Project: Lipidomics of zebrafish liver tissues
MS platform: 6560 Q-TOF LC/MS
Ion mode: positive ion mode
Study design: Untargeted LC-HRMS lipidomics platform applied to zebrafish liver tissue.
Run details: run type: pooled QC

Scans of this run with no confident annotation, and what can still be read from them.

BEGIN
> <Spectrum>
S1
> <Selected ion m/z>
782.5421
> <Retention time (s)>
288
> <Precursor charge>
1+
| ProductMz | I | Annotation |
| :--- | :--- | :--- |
| 86.0955 | 174 | C5H12N+ |
| 123.0432 | 112 | C7H7O2+ |
| 133.0850 | 121 |  |
| 184.0723 | 999 | C5H15NO4P+ |
| 305.1360 | 141 |  |
| 309.1868 | 92 |  |
| 355.0710 | 166 | C19H16O5P+ |
| 357.0598 | 172 |  |
| 479.1585 | 86 |  |
| 528.3391 | 113 |  |
| 600.4576 | 79 |  |
| 660.4827 | 110 |  |
| 723.5002 | 136 |  |
| 782.5364 | 607 | precursor |
END
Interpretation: Ion formula probably C43H77NO9P+.

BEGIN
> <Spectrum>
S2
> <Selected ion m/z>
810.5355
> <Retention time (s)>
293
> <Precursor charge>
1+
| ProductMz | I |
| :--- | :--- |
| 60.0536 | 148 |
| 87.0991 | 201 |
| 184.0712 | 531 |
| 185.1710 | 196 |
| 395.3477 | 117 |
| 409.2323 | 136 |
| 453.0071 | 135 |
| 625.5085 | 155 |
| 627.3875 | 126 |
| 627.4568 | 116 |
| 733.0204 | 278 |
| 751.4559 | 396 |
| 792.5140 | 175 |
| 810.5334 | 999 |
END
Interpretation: Ion formula probably C44H77NO10P+.

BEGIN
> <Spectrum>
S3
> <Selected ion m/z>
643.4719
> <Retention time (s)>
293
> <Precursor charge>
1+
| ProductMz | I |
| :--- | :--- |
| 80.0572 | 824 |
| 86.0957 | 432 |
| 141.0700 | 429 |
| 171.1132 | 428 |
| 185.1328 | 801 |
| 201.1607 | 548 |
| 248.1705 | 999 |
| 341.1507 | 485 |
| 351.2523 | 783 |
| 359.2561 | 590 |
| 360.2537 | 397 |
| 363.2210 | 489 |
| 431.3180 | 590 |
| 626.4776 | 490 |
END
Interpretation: Low-mass fragments fit 141.0700 C11H9+, 86.0957 C5H12N+. Possible markers: 86.0957 (leucine or isoleucine immonium).

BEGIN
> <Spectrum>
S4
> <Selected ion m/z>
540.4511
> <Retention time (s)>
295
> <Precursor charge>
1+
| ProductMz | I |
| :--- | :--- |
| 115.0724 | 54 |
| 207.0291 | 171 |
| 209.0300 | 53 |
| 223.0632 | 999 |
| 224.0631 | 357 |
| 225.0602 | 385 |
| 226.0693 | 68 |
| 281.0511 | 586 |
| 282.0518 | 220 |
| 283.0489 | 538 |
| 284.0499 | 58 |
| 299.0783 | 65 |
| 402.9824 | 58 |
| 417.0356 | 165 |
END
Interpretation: Likely siloxane background ion.

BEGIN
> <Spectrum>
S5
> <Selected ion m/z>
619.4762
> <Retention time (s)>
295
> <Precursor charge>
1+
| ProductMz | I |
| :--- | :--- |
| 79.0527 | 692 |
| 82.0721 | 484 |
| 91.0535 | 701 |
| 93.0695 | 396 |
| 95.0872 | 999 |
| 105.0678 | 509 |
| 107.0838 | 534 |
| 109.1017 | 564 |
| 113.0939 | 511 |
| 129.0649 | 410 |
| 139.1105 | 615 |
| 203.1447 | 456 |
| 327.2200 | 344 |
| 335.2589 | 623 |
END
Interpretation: Low-mass fragments fit 109.1017 C8H13+, 93.0695 C7H9+, 91.0535 C7H7+. Possible markers: 91.0535 (benzyl or tropylium).

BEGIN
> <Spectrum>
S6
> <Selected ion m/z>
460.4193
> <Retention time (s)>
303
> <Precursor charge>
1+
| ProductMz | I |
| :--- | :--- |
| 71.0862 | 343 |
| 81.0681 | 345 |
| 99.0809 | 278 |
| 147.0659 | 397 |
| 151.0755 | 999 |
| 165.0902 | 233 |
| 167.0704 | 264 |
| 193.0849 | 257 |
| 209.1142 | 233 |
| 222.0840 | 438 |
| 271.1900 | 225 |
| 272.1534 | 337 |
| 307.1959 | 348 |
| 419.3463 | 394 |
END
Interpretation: Ion formula probably C30H54NO2+. Some main peaks are unassigned, so the spectrum may be mixed.

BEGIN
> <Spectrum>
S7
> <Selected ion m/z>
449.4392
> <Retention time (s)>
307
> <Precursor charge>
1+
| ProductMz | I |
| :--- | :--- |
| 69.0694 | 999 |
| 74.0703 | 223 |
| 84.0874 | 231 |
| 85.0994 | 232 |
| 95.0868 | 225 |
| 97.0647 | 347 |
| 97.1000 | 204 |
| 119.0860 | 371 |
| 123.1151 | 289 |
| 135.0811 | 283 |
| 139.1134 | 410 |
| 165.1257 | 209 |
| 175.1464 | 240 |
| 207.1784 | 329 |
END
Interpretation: Ion formula probably C30H57O2+. Some main peaks are unassigned, so the spectrum may be mixed.

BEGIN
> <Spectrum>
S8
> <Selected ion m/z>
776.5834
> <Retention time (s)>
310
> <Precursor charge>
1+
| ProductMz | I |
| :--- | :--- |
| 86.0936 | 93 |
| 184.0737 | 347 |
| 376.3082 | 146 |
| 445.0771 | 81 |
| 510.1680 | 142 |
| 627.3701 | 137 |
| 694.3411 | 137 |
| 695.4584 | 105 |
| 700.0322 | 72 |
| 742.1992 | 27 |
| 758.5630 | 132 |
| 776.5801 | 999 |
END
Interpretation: Ion formula probably C42H83NO9P+.

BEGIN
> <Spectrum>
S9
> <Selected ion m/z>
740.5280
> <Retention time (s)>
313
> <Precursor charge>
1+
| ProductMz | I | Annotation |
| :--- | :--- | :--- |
| 62.0586 | 29 |  |
| 95.0837 | 44 |  |
| 146.0658 | 23 |  |
| 306.2783 | 999 | C20H36NO+ |
| 307.2801 | 111 |  |
| 324.2862 | 76 |  |
| 337.2741 | 177 | C21H37O3+ |
| 415.0369 | 35 |  |
| 522.2496 | 32 |  |
| 595.3350 | 23 |  |
| 705.1740 | 37 |  |
| 740.5266 | 28 | precursor |
END
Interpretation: Likely LNAPE 18:2/N-18:2, CCCCCC=CCC=CCCCCCCCC(=O)NCCOP(=O)(O)OCC(O)COC(=O)CCCCCCCC=CCC=CCCCCC or a close isomer (C41H74NO8P, [M+H]+). Class: Glycerophospholipids.
Possible structures for C41H74NO8P [M+H]+ (probability): LNAPE 18:2/N-18:2, CCCCCC=CCC=CCCCCCCCC(=O)NCCOP(=O)(O)OCC(O)COC(=O)CCCCCCCC=CCC=CCCCCC: 0.71; other: 0.29

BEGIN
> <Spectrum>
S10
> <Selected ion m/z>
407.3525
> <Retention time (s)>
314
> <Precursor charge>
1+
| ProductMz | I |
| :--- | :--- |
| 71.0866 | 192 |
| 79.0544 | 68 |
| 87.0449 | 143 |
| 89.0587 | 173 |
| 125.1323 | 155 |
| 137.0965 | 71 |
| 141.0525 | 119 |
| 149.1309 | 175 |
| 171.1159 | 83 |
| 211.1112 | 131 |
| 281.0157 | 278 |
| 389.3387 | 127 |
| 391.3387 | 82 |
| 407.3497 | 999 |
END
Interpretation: Mass differences fit H2O to 389.3387. Low-mass fragments fit 137.0965 C9H13O+, 125.1323 C9H17+, 89.0587 C4H9O2+, 87.0449 C4H7O2+, 79.0544 C6H7+. Possible markers: 89.0587 (polyethylene glycol unit).

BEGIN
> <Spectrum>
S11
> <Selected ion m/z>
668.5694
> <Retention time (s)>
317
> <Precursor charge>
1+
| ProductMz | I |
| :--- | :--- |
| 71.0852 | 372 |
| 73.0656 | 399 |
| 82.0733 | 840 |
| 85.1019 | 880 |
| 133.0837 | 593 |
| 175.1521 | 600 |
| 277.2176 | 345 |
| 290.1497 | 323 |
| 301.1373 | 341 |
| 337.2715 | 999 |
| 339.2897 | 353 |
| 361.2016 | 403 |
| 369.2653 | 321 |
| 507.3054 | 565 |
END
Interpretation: Low-mass fragments fit 85.1019 C6H13+, 73.0656 C4H9O+, 71.0852 C5H11+.

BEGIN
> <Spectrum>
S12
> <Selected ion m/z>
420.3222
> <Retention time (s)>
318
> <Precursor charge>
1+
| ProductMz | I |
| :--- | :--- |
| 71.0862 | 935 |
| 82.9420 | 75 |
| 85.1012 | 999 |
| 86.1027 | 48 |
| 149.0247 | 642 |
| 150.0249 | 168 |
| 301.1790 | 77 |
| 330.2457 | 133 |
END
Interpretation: [M+H]+ of C26H42O4; a weak lead is Diisononyl phthalate, CC(C)CCCCCCOC(=O)c1ccccc1C(=O)OCCCCCCC(C)C or something close to it. The selected precursor is its M+1 isotope peak.

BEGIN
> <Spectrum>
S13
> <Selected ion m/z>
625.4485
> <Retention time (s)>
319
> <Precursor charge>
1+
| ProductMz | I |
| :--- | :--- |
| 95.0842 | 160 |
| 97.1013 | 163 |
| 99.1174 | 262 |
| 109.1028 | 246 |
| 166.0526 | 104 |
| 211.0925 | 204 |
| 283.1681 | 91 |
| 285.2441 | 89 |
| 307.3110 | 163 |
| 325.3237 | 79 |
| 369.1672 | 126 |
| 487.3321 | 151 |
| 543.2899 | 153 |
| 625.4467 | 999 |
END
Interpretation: Low-mass fragments fit 99.1174 C7H15+, 97.1013 C7H13+.

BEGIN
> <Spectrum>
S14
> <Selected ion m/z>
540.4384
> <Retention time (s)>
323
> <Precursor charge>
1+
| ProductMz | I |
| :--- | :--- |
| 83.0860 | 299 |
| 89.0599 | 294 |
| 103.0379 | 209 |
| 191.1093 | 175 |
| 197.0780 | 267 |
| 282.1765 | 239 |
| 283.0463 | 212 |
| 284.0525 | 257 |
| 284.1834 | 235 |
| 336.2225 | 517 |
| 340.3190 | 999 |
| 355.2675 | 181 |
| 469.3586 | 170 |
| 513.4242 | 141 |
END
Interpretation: Mass differences fit HCN to 513.4242. Low-mass fragments fit 103.0379 C4H7O3+, 89.0599 C4H9O2+, 83.0860 C6H11+. Possible markers: 89.0599 (polyethylene glycol unit).

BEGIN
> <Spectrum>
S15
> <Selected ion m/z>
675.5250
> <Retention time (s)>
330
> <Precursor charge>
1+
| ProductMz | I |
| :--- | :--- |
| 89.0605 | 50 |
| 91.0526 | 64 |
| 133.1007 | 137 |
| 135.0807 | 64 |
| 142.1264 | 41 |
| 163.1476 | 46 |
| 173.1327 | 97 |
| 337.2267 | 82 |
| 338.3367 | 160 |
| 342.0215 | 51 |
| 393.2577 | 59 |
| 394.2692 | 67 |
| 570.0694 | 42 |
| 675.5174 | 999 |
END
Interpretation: Low-mass fragments fit 173.1327 C13H17+, 163.1476 C12H19+, 135.0807 C9H11O+, 133.1007 C10H13+, 89.0605 C4H9O2+. Possible markers: 89.0605 (polyethylene glycol unit).

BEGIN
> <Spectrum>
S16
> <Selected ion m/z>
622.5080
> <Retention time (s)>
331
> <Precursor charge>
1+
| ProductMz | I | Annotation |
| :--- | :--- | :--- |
| 67.0539 | 289 | C5H7+ |
| 81.0709 | 440 | C6H9+ |
| 91.0534 | 377 | C7H7+ |
| 105.0708 | 389 | C8H9+ |
| 107.0862 | 462 | C8H11+ |
| 109.1021 | 405 | C8H13+ |
| 119.0853 | 312 | C9H11+ |
| 129.0682 | 361 |  |
| 131.0846 | 476 | C10H11+ |
| 133.0999 | 289 |  |
| 135.1162 | 354 | C10H15+ |
| 251.1998 | 310 | C16H27O2+ |
| 265.2485 | 396 |  |
| 339.2890 | 999 | C21H39O3+ |
END
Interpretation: Ion formula probably C37H68NO6+.

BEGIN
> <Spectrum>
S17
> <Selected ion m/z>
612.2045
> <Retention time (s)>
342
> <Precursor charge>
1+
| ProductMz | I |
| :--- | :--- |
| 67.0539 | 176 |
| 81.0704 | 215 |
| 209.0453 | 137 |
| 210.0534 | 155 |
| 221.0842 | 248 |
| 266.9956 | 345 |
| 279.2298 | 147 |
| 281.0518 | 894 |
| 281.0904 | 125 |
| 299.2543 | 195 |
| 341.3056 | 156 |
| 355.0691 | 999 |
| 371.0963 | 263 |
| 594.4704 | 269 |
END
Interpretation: Low-mass fragments fit 81.0704 C6H9+, 67.0539 C5H7+.

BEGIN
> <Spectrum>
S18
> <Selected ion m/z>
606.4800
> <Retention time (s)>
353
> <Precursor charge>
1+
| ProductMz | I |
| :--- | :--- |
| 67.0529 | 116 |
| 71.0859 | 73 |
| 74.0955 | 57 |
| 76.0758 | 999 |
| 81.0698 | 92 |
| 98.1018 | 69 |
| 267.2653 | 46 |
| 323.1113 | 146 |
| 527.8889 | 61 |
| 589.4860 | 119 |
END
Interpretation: Low-mass fragments fit 81.0698 C6H9+, 76.0758 C3H10NO+, 74.0955 C4H12N+, 71.0859 C5H11+.

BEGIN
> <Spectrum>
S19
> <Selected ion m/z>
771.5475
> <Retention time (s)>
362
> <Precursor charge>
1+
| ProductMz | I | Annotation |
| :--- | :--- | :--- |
| 184.0740 | 999 | C5H15NO4P+ |
| 186.0704 | 51 |  |
| 196.0726 | 110 | C6H15NO4P+ |
| 740.5050 | 46 | C44H71NO6P+ (loss of CH5N) |
END
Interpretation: Tentatively the lipid SM 40:9;O2 (C45H75N2O6P, [M+H]+).

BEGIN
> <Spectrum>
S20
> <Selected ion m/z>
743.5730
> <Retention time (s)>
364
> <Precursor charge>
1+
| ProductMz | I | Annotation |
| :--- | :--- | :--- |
| 147.0656 | 267 |  |
| 184.0486 | 116 |  |
| 184.0734 | 999 |  |
| 185.0830 | 27 |  |
| 221.0845 | 156 |  |
| 222.0872 | 81 |  |
| 295.1021 | 125 | C8H21N2NaO6P+ |
| 355.0697 | 87 |  |
| 371.1019 | 141 |  |
| 429.0799 | 181 |  |
| 445.0715 | 88 |  |
| 445.1152 | 297 |  |
| 667.1738 | 77 |  |
END
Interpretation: Ion formula probably C39H81N2NaO7P+. Another ion of the same compound would help confirm this.

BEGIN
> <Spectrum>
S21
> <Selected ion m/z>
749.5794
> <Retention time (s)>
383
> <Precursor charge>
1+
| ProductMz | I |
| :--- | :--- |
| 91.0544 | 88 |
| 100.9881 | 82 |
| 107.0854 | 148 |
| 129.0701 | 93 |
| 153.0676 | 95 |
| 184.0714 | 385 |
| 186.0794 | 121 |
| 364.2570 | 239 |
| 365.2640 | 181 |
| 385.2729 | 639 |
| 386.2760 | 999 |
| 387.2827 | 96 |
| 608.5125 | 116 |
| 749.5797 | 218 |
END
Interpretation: Low-mass fragments fit 129.0701 C10H9+, 107.0854 C8H11+, 91.0544 C7H7+.

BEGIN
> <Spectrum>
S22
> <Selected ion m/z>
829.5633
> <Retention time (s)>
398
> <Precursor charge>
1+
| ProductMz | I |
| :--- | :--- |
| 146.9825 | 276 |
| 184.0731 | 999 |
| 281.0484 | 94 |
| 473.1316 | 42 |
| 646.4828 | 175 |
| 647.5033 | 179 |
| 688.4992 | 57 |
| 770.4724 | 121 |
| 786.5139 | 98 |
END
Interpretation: Ion formula probably C48H79NO8P+. The selected precursor is its M+1 isotope peak.

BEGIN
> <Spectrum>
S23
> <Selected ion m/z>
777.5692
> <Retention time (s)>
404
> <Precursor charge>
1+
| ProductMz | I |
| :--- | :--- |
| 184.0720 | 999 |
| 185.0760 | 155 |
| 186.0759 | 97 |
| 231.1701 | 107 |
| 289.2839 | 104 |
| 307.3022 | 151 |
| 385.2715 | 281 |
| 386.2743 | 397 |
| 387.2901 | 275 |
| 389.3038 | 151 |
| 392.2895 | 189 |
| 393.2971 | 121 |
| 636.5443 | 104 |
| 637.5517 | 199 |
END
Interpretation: Ion formula probably C45H79NO7P+. The selected precursor is its M+1 isotope peak.

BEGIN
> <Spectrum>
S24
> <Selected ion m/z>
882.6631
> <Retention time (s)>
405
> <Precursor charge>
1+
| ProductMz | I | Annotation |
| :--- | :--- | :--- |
| 184.0747 | 909 | C12H10NO+ |
| 590.3817 | 280 | C30H57NO8P+ |
| 699.5300 | 102 | C40H76O7P+ |
| 824.9661 | 60 |  |
| 882.6570 | 999 | precursor |
END
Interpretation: Tentatively the lipid PC 42:4;O (C50H92NO9P, [M+H]+).

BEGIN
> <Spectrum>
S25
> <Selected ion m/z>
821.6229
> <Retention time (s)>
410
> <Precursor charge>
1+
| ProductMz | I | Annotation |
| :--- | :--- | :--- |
| 98.9840 | 325 | H4O4P+ |
| 170.1041 | 52 |  |
| 184.0731 | 999 | C5H15NO4P+ |
| 185.0761 | 205 |  |
| 385.2762 | 117 |  |
| 508.3791 | 92 |  |
| 638.5861 | 101 | C43H76NO2+ |
| 679.5651 | 83 |  |
| 680.5714 | 805 | C41H79NO4P+ |
| 681.5833 | 192 |  |
| 729.4083 | 150 |  |
| 759.2206 | 127 |  |
| 762.5802 | 106 | C45H81NO6P+ (loss of C2H5NO) |
| 763.5864 | 97 |  |
END
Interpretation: Tentatively the lipid SM 42:6;O3 (C47H85N2O7P, [M+H]+).

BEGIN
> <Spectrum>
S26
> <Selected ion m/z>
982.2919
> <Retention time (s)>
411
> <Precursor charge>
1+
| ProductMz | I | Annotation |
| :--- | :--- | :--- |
| 281.0458 | 239 | C16H9O5+ |
| 355.0687 | 151 | C18H13NO7+• |
| 356.0575 | 57 |  |
| 371.1006 | 999 | C19H17NO7+• |
| 372.1027 | 160 |  |
| 429.0872 | 364 | C14H21O15+ |
| 445.1172 | 218 | C15H25O15+ |
| 446.1199 | 62 |  |
| 503.1062 | 162 |  |
| 519.1363 | 204 |  |
| 520.1386 | 54 |  |
| 532.1307 | 80 |  |
| 575.5040 | 87 |  |
| 891.2436 | 53 | C37H47O25+ (loss of C6H5N) |
END
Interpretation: Ion formula probably C43H52NO25+.

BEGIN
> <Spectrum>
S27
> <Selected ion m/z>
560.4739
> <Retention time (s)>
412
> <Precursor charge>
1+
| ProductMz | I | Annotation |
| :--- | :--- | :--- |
| 73.0270 | 82 |  |
| 89.0064 | 77 | C3H5OS+ |
| 115.0210 | 365 | C5H7OS+ |
| 143.0162 | 999 | C6H7O2S+ |
| 161.0274 | 174 | C6H9O3S+ |
| 162.0294 | 27 |  |
| 329.2152 | 482 |  |
| 329.8282 | 23 |  |
| 330.2159 | 90 |  |
| 347.2296 | 62 |  |
| 357.2437 | 667 |  |
| 375.2627 | 60 |  |
| 543.4435 | 875 | C32H63O4S+ (loss of NH3) |
| 544.4478 | 59 |  |
END
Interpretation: [M+NH4]+ of C32H62O4S; a weak lead is dodecyl 3-(3-oxo-3-tetradecoxypropyl)sulfanylpropanoate, CCCCCCCCCCCCCCOC(=O)CCSCCC(=O)OCCCCCCCCCCCC or something close to it. Class: Carboxylic acids and derivatives.
Possible structures for C32H62O4S [M+NH4]+ (probability): dodecyl 3-(3-oxo-3-tetradecoxypropyl)sulfanylpropanoate, CCCCCCCCCCCCCCOC(=O)CCSCCC(=O)OCCCCCCCCCCCC: 0.66; tridecyl 3-(3-oxo-3-tridecoxypropyl)sulfanylpropanoate, CCCCCCCCCCCCCOC(=O)CCSCCC(=O)OCCCCCCCCCCCCC: 0.03; other: 0.31

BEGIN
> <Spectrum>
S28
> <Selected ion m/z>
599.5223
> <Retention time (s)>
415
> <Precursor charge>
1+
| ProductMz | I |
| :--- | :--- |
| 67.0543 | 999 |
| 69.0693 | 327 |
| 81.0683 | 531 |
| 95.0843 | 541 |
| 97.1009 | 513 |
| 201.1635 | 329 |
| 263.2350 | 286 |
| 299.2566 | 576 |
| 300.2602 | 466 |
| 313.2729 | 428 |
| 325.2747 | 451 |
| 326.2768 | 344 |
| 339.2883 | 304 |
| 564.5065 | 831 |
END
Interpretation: Low-mass fragments fit 97.1009 C7H13+, 69.0693 C5H9+, 67.0543 C5H7+.

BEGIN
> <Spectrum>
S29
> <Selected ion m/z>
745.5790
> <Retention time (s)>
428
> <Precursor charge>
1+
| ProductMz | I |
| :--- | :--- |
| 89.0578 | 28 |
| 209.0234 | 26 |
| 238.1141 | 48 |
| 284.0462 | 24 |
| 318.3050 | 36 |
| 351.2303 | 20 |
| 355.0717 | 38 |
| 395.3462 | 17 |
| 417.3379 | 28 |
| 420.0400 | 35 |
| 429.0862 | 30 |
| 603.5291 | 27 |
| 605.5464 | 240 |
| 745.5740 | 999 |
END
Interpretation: Ion formula probably C47H78NaO5+. Another ion of the same compound would help confirm this.
